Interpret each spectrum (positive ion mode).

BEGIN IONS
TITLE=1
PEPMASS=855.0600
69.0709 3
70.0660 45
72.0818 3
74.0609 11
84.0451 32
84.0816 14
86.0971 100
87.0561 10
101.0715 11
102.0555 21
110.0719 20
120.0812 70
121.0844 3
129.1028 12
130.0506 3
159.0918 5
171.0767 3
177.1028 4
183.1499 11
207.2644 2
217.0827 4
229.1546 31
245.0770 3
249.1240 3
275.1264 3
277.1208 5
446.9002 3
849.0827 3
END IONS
By mass alone: 129.1028 C6H13N2O+, 120.0812 C8H10N+, 102.0555 C4H8NO2+, 101.0715 C4H9N2O+, 87.0561 C3H7N2O+, 86.0971 C5H12N+, 84.0816 C5H10N+, 84.0451 C4H6NO+, 74.0609 C3H8NO+, 70.0660 C4H8N+. Formula: undetermined. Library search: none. RT 575 s.

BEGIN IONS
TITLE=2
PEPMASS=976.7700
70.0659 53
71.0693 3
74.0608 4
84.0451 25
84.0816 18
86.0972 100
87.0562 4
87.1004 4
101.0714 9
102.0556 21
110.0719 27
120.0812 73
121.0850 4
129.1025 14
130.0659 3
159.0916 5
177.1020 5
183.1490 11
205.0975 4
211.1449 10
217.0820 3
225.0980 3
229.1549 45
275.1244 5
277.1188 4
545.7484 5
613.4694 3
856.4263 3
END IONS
By mass alone: 120.0812 C8H10N+, 102.0556 C4H8NO2+, 101.0714 C4H9N2O+, 86.0972 C5H12N+, 84.0816 C5H10N+, 84.0451 C4H6NO+, 70.0659 C4H8N+. Formula: undetermined. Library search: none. RT 575 s.

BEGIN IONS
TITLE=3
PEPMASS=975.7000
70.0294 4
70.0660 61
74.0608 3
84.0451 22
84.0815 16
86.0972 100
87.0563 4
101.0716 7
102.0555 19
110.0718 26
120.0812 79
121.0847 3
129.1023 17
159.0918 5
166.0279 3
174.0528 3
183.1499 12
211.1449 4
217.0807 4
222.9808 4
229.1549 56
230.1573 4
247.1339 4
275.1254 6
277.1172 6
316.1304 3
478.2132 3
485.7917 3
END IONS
By mass alone: 159.0918 C10H11N2+, 120.0812 C8H10N+, 110.0718 C5H8N3+, 102.0555 C4H8NO2+, 101.0716 C4H9N2O+, 86.0972 C5H12N+, 84.0815 C5H10N+, 84.0451 C4H6NO+, 70.0660 C4H8N+. Formula: undetermined. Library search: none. RT 576 s.

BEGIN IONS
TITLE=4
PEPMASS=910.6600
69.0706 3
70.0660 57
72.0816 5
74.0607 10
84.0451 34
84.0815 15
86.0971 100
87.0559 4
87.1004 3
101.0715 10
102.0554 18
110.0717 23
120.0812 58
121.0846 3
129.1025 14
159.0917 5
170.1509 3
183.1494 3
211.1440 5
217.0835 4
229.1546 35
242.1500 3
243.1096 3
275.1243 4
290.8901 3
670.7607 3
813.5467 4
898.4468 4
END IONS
By mass alone: 159.0917 C10H11N2+, 120.0812 C8H10N+, 110.0717 C5H8N3+, 102.0554 C4H8NO2+, 101.0715 C4H9N2O+, 86.0971 C5H12N+, 84.0815 C5H10N+, 84.0451 C4H6NO+, 74.0607 C3H8NO+, 72.0816 C4H10N+, 70.0660 C4H8N+. Formula: undetermined. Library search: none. RT 577 s.

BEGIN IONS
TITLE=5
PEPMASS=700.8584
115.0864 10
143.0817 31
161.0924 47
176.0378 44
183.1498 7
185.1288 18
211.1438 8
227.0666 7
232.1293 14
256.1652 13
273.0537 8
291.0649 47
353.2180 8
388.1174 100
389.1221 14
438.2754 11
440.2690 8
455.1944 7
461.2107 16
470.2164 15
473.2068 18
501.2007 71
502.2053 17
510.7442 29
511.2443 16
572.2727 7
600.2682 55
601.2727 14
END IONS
By mass alone: 161.0924 C6H13N2O3+, 143.0817 C6H11N2O2+, 115.0864 C5H11N2O+. Formula: undetermined. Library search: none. RT 577 s.

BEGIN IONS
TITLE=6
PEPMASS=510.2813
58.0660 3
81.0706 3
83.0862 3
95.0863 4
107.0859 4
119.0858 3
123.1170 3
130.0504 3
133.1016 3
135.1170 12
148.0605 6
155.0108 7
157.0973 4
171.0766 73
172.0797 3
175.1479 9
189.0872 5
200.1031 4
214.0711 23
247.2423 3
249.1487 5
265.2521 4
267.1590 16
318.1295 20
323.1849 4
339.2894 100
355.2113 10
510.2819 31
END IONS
By mass alone: 171.0766 C7H11N2O3+, 135.1170 C10H15+. Formula candidates: C25H40N3O8+ 0.20. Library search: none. RT 577 s.

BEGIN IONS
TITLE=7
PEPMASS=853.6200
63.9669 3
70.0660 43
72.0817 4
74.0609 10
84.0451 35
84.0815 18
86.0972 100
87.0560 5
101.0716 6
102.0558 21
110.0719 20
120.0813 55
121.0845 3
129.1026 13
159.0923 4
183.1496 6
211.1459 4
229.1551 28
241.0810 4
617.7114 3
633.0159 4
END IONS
By mass alone: 120.0813 C8H10N+, 102.0558 C4H8NO2+, 101.0716 C4H9N2O+, 86.0972 C5H12N+, 84.0815 C5H10N+, 84.0451 C4H6NO+, 74.0609 C3H8NO+, 70.0660 C4H8N+. Formula: undetermined. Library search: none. RT 578 s.

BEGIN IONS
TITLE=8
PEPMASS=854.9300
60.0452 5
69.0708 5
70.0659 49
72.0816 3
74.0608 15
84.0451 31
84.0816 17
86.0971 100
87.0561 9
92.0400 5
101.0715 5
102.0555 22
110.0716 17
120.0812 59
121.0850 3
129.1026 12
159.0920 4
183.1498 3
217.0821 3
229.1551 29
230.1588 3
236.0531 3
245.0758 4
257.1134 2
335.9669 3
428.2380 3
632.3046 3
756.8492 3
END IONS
By mass alone: 120.0812 C8H10N+, 110.0716 C5H8N3+, 102.0555 C4H8NO2+, 101.0715 C4H9N2O+, 87.0561 C3H7N2O+, 86.0971 C5H12N+, 84.0816 C5H10N+, 84.0451 C4H6NO+, 74.0608 C3H8NO+, 70.0659 C4H8N+, 60.0452 C2H6NO+. Formula: undetermined. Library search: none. RT 578 s.

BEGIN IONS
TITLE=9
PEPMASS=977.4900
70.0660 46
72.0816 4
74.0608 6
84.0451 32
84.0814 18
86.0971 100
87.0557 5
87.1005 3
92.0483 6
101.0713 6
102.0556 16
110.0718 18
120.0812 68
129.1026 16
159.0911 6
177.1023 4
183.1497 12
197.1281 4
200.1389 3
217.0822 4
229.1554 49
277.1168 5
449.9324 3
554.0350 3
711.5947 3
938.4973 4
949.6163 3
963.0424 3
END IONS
By mass alone: 120.0812 C8H10N+, 110.0718 C5H8N3+, 102.0556 C4H8NO2+, 101.0713 C4H9N2O+, 86.0971 C5H12N+, 84.0814 C5H10N+, 84.0451 C4H6NO+, 74.0608 C3H8NO+, 70.0660 C4H8N+. Formula: undetermined. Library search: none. RT 579 s.

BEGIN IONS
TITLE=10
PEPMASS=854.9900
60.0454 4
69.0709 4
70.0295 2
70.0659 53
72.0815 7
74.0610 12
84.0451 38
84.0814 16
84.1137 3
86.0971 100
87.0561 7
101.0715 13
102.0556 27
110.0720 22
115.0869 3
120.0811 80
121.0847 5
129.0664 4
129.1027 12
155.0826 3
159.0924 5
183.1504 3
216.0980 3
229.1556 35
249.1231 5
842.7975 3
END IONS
By mass alone: 120.0811 C8H10N+, 102.0556 C4H8NO2+, 101.0715 C4H9N2O+, 87.0561 C3H7N2O+, 86.0971 C5H12N+, 84.0814 C5H10N+, 84.0451 C4H6NO+, 74.0610 C3H8NO+, 72.0815 C4H10N+, 70.0659 C4H8N+. Formula: undetermined. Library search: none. RT 580 s.

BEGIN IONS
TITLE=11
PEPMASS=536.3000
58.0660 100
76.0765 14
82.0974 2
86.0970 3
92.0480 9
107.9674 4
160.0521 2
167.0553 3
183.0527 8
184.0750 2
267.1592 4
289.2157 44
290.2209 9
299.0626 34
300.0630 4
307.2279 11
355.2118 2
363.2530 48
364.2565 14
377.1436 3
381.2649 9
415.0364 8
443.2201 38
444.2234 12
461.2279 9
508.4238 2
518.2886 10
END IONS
By mass alone: 76.0765 C3H10NO+, 58.0660 C3H8N+. Formula: undetermined. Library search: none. RT 580 s.

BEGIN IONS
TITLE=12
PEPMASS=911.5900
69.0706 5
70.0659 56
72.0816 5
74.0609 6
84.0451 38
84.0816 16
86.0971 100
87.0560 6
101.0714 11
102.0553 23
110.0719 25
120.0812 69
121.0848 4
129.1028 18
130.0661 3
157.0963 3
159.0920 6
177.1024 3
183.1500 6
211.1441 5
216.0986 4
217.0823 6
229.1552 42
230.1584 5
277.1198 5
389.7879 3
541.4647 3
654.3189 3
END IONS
By mass alone: 159.0920 C10H11N2+, 129.1028 C6H13N2O+, 120.0812 C8H10N+, 110.0719 C5H8N3+, 102.0553 C4H8NO2+, 101.0714 C4H9N2O+, 87.0560 C3H7N2O+, 86.0971 C5H12N+, 84.0816 C5H10N+, 84.0451 C4H6NO+, 74.0609 C3H8NO+, 70.0659 C4H8N+. Formula: undetermined. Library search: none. RT 581 s.

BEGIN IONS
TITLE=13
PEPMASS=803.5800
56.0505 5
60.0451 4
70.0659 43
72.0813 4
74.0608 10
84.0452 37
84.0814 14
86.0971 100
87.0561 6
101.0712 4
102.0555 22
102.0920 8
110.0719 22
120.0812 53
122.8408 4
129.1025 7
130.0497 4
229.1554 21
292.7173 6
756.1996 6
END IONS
By mass alone: 120.0812 C8H10N+, 102.0920 C5H12NO+, 102.0555 C4H8NO2+, 87.0561 C3H7N2O+, 86.0971 C5H12N+, 84.0814 C5H10N+, 84.0452 C4H6NO+, 74.0608 C3H8NO+, 70.0659 C4H8N+, 56.0505 C3H6N+. Formula: undetermined. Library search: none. RT 581 s.

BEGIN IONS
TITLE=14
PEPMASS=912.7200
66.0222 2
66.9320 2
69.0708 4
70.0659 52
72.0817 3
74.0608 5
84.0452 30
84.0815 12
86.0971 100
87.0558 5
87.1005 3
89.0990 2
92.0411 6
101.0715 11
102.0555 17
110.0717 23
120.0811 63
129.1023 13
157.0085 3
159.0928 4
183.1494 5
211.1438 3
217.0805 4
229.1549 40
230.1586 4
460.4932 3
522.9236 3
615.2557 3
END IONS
By mass alone: 120.0811 C8H10N+, 110.0717 C5H8N3+, 102.0555 C4H8NO2+, 101.0715 C4H9N2O+, 87.0558 C3H7N2O+, 86.0971 C5H12N+, 84.0815 C5H10N+, 84.0452 C4H6NO+, 74.0608 C3H8NO+, 70.0659 C4H8N+. Formula: undetermined. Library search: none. RT 582 s.

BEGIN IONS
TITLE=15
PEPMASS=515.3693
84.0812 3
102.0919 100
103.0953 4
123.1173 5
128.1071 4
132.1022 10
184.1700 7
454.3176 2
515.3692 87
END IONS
Tentative composition C27H51N2O7+. (p = 0.51). RT 582 s.
Annotated peaks: 515.3692 = precursor; 184.1700 = C11H22NO+; 132.1022 = C6H14NO2+; 123.1173 = C9H15+; 102.0919 = C5H12NO+

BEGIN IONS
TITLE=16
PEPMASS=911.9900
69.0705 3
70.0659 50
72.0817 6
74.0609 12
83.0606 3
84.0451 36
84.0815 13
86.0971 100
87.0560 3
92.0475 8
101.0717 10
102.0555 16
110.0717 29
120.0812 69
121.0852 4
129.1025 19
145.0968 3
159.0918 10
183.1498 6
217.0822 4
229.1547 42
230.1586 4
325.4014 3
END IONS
By mass alone: 159.0918 C10H11N2+, 120.0812 C8H10N+, 110.0717 C5H8N3+, 102.0555 C4H8NO2+, 101.0717 C4H9N2O+, 86.0971 C5H12N+, 84.0815 C5H10N+, 84.0451 C4H6NO+, 74.0609 C3H8NO+, 72.0817 C4H10N+, 70.0659 C4H8N+. Formula: undetermined. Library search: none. RT 583 s.

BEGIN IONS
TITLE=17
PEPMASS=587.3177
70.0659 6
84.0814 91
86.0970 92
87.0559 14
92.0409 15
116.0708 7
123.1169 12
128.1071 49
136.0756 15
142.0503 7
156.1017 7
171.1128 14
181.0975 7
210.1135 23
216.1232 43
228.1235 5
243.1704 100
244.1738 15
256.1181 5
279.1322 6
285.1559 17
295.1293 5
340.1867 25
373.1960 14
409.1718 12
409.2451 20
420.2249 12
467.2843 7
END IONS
By mass alone: 142.0503 C6H8NO3+, 123.1169 C9H15+, 116.0708 C5H10NO2+, 87.0559 C3H7N2O+, 86.0970 C5H12N+, 84.0814 C5H10N+, 70.0659 C4H8N+. Formula: undetermined. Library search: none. RT 585 s.

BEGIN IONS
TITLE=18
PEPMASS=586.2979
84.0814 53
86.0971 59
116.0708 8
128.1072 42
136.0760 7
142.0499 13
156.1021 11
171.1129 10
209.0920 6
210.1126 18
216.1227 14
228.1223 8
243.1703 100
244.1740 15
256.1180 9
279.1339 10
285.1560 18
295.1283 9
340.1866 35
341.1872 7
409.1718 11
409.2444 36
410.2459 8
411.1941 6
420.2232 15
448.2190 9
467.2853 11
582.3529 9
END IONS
By mass alone: 142.0499 C6H8NO3+, 116.0708 C5H10NO2+, 86.0971 C5H12N+, 84.0814 C5H10N+. Formula: undetermined. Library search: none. RT 586 s.

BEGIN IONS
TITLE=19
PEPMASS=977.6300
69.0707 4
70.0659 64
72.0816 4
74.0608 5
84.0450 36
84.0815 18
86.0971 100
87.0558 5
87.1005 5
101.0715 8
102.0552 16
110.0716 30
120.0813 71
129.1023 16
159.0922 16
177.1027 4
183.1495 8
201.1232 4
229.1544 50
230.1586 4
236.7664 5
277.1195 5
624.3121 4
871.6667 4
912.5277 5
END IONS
By mass alone: 159.0922 C10H11N2+, 120.0813 C8H10N+, 110.0716 C5H8N3+, 102.0552 C4H8NO2+, 101.0715 C4H9N2O+, 86.0971 C5H12N+, 84.0815 C5H10N+, 84.0450 C4H6NO+, 70.0659 C4H8N+. Formula: undetermined. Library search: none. RT 586 s.

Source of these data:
Species: Nostoc punctiforme
Acquired on: Q Exactive
Preparation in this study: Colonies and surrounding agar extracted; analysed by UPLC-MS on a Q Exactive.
Study design: Nostoc punctiforme wild type and a pks2 knockout mutant were grown on nitrogen-replete (BG11) and nitrogen-free (BG110) agar. Colonies and surrounding agar were extracted to compare metabolite profiles between mutant and wild type.
Sample metadata: strain: ATCC 29133 (PCC 73102); genotype: wild type; extract: colony and surrounding agar
Dataset: Nostoc punctiforme ATCC 29133
Repository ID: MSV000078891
